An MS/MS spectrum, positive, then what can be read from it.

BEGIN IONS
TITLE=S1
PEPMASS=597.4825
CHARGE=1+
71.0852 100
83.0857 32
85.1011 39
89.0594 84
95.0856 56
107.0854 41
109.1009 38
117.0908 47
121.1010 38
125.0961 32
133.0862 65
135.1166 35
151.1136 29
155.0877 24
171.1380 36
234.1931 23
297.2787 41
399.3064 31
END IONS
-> Fragments with one fitting formula: 171.1380 C10H19O2+, 135.1166 C10H15+, 125.0961 C8H13O+, 121.1010 C9H13+, 117.0908 C6H13O2+, 109.1009 C8H13+, 107.0854 C8H11+, 95.0856 C7H11+, 89.0594 C4H9O2+, 85.1011 C6H13+, 83.0857 C6H11+, 71.0852 C5H11+. Commonly read as 89.0594 (polyethylene glycol unit), though other structures fit. RT 11.0 min.

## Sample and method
Source given for the study: environmental samples
Acquired on: LTQ Orbitrap Elite
Material: sea spray aerosol on filter
Study: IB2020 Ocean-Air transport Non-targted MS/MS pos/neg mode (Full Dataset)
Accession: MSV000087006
